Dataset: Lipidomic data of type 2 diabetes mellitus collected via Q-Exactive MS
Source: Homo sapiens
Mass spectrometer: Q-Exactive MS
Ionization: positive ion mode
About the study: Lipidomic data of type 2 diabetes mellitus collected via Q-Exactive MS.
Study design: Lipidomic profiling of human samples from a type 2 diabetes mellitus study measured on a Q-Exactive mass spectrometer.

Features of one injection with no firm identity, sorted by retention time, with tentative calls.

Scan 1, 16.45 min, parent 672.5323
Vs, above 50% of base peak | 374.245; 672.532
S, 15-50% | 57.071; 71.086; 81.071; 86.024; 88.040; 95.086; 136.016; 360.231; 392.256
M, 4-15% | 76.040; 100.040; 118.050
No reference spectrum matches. No confident formula. Small ions: 118.050 C4H8NO3+, 100.040 C4H6NO2+, 95.086 C7H11+, 88.040 C3H6NO2+, 86.024 C3H4NO2+, 81.071 C6H9+, 76.040 C2H6NO2+.

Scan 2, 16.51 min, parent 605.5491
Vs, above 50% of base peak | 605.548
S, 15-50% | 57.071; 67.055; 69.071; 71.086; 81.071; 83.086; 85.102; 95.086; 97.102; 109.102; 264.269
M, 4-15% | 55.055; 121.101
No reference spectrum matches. No confident formula. Small ions: 121.101 C9H13+, 109.102 C8H13+, 97.102 C7H13+, 95.086 C7H11+, 85.102 C6H13+, 83.086 C6H11+, 81.071 C6H9+, 71.086 C5H11+.

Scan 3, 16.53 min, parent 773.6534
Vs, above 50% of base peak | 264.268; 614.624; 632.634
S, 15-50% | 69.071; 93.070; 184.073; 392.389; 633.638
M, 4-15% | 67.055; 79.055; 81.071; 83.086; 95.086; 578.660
Ion formula C44H90N2O6P+; adduct and structure open. Likely class: Organic phosphoric acids and derivatives.
Peak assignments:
- m/z 614.624 C42H80NO+
- m/z 578.660 C40H84N+
- m/z 392.389 C26H50NO+
- m/z 184.073 C5H15NO4P+
- m/z 95.086 C7H11+
- m/z 93.070 C7H9+
- m/z 83.086 C6H11+
- m/z 81.071 C6H9+
- m/z 79.055 C6H7+
- m/z 69.071 C5H9+
- m/z 67.055 C5H7+

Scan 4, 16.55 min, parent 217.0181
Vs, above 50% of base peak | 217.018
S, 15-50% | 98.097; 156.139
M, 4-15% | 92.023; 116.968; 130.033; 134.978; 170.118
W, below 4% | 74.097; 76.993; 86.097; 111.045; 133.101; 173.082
Likely inorganic or metal-containing ion. A better scan would help confirm this.

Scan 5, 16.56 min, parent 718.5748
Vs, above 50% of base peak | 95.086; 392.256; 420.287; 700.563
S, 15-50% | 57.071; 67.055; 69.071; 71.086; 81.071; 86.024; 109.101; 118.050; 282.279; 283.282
Ion formula probably C45H77NNaO4+. Another ion of the same compound would help confirm this.
Peak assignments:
- m/z 392.256 C24H35NNaO2+
- m/z 282.279 C18H36NO+
- m/z 118.050 C4H8NO3+
- m/z 109.101 C8H13+
- m/z 95.086 C7H11+
- m/z 86.024 C3H4NO2+
- m/z 81.071 C6H9+
- m/z 71.086 C5H11+
- m/z 69.071 C5H9+
- m/z 67.055 C5H7+
- m/z 57.071 C4H9+

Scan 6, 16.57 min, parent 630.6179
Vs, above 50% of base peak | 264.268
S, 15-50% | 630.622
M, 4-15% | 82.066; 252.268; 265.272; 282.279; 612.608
Ion formula C42H80NO2+; adduct and structure open.

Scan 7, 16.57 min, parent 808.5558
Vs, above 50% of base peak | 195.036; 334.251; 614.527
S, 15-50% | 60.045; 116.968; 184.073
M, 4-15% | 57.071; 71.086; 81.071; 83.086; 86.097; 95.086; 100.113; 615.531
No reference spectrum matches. No confident formula. Small ions: 100.113 C6H14N+, 95.086 C7H11+, 86.097 C5H12N+, 83.086 C6H11+, 81.071 C6H9+, 71.086 C5H11+.

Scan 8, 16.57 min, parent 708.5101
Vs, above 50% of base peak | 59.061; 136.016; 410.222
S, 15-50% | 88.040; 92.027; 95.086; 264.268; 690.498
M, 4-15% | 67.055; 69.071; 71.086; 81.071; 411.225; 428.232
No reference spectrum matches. No confident formula. Small ions: 95.086 C7H11+, 88.040 C3H6NO2+, 81.071 C6H9+, 71.086 C5H11+.

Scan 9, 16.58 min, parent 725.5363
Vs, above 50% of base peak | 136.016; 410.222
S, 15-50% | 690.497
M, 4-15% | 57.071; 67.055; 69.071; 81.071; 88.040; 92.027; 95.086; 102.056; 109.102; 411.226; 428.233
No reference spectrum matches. No confident formula. Small ions: 109.102 C8H13+, 102.056 C4H8NO2+, 95.086 C7H11+, 88.040 C3H6NO2+, 81.071 C6H9+.

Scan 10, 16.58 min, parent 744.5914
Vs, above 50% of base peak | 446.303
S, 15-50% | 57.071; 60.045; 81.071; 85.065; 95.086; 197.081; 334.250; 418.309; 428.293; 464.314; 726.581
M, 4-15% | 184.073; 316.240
Ion formula probably C47H79NNaO4+. Another ion of the same compound would help confirm this.
Peak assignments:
- m/z 726.581 C47H77NNaO3+ (H2O lost)
- m/z 464.314 C28H43NNaO3+
- m/z 446.303 C28H41NNaO2+
- m/z 428.293 C28H39NNaO+
- m/z 418.309 C27H41NNaO+
- m/z 316.240 C21H32O2+•
- m/z 197.081 C10H13O4+
- m/z 184.073 C10H11NNaO+
- m/z 95.086 C7H11+
- m/z 85.065 C5H9O+
- m/z 81.071 C6H9+
- m/z 60.045 C2H6NO+
- m/z 57.071 C4H9+

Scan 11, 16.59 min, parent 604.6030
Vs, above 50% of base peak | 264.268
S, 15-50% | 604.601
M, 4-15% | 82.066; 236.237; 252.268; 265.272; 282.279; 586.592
Ion formula C40H78NO2+; adduct and structure open.

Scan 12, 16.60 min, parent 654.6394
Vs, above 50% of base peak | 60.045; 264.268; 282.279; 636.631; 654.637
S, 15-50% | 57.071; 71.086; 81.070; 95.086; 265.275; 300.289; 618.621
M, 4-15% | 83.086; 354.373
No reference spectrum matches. No confident formula. Precursor loses H2O to 636.631, 2 H2O to 618.621. Small ions: 95.086 C7H11+, 83.086 C6H11+, 81.070 C6H9+, 71.086 C5H11+.

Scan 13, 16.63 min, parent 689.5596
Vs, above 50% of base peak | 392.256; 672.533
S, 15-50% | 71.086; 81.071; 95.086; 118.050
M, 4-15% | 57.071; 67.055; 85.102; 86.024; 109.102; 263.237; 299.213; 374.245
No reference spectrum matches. Tentative formulas, best first: C40H73N4O5+ 0.33. Small ions: 118.050 C4H8NO3+, 109.102 C8H13+, 95.086 C7H11+, 86.024 C3H4NO2+, 85.102 C6H13+, 81.071 C6H9+, 71.086 C5H11+, 67.055 C5H7+.

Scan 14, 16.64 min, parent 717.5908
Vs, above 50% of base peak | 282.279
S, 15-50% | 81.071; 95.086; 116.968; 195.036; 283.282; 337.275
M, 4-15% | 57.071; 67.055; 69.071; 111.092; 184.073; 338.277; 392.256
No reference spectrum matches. No confident formula. Small ions: 111.092 C6H11N2+, 95.086 C7H11+, 69.071 C5H9+.

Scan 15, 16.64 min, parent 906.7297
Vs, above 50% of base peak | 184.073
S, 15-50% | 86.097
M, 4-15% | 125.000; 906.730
C54H101NO7P+; most likely C54H100NO7P as [M+H]+. No structure assigned.
Peak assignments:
- m/z 906.730 C54H101NO7P+ (precursor)
- m/z 184.073 C5H15NO4P+
- m/z 125.000 C2H6O4P+
- m/z 86.097 C5H12N+

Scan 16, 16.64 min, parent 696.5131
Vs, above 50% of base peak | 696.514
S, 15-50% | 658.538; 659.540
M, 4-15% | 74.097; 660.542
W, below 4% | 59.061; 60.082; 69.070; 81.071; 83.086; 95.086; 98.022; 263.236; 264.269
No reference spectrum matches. No confident formula. Small ions: 95.086 C7H11+, 83.086 C6H11+, 81.071 C6H9+, 74.097 C4H12N+, 69.070 C5H9+.

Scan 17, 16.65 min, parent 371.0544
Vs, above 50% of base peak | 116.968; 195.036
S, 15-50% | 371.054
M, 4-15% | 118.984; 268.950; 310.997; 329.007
Likely metal adduct ion.

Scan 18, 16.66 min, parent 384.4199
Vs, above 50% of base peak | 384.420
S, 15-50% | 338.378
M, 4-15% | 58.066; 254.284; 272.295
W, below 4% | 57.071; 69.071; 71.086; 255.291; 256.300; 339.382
Ion formula C25H54NO+; adduct and structure open.

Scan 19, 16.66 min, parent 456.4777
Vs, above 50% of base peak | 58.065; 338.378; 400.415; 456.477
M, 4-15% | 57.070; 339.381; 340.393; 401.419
C29H62NO2+; most likely C29H62NO2 as [M]+. No structure assigned.

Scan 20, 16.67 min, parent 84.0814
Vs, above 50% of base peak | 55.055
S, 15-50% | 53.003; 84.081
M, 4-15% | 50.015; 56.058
Ion formula probably C5H10N+.
Peak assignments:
- m/z 84.081 C5H10N+ (precursor)
- m/z 55.055 C4H7+ (CH3N lost)

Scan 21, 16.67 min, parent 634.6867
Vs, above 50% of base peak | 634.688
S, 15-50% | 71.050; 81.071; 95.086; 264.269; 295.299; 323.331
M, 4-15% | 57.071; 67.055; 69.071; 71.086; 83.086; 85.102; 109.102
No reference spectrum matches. No confident formula. Small ions: 109.102 C8H13+, 95.086 C7H11+, 85.102 C6H13+, 83.086 C6H11+, 81.071 C6H9+, 71.086 C5H11+, 71.050 C4H7O+, 69.071 C5H9+, 67.055 C5H7+.

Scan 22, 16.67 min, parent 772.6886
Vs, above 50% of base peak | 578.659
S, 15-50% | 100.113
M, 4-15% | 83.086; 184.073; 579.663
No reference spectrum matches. No confident formula. Small ions: 100.113 C6H14N+, 83.086 C6H11+.

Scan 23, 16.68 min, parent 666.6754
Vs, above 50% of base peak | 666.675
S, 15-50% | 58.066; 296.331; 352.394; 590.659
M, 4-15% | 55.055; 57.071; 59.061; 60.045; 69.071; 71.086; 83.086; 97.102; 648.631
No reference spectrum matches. No confident formula. Small ions: 97.102 C7H13+, 83.086 C6H11+, 71.086 C5H11+, 69.071 C5H9+.

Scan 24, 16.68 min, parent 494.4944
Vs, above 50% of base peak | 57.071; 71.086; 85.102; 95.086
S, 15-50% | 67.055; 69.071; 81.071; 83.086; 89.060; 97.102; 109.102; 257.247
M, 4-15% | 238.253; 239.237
Ion formula probably C32H64NO2+.
Peak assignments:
- m/z 239.237 C16H31O+
- m/z 238.253 C16H32N+
- m/z 109.102 C8H13+
- m/z 97.102 C7H13+
- m/z 95.086 C7H11+
- m/z 85.102 C6H13+
- m/z 83.086 C6H11+
- m/z 81.071 C6H9+
- m/z 71.086 C5H11+
- m/z 69.071 C5H9+
- m/z 67.055 C5H7+
- m/z 57.071 C4H9+

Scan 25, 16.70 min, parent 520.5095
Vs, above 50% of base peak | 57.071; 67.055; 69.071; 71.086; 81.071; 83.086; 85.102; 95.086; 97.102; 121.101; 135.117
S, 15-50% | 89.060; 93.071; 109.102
Ion formula probably C34H66NO2+. This spectrum alone may not be enough to confirm it.
Peak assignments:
- m/z 135.117 C10H15+
- m/z 121.101 C9H13+
- m/z 109.102 C8H13+
- m/z 97.102 C7H13+
- m/z 95.086 C7H11+
- m/z 93.071 C7H9+
- m/z 85.102 C6H13+
- m/z 83.086 C6H11+
- m/z 81.071 C6H9+
- m/z 71.086 C5H11+
- m/z 69.071 C5H9+
- m/z 67.055 C5H7+
- m/z 57.071 C4H9+

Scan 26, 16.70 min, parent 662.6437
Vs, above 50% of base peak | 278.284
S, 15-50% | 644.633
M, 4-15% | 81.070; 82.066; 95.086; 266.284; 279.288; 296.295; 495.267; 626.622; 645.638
Ion formula C43H84NO3+; adduct and structure open.

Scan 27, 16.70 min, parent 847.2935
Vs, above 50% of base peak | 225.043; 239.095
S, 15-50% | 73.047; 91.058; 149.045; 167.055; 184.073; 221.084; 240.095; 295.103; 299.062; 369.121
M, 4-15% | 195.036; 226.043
Likely siloxane background ion. A better scan would help confirm this.

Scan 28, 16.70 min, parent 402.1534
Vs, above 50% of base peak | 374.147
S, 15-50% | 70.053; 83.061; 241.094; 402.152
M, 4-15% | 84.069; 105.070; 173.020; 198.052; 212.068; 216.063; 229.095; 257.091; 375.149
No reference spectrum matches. No confident formula. Small ions: 105.070 C8H9+, 83.061 C4H7N2+.

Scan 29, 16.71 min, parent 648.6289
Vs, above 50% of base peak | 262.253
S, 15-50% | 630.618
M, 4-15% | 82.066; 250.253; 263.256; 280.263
Ion formula C42H82NO3+; adduct and structure open.
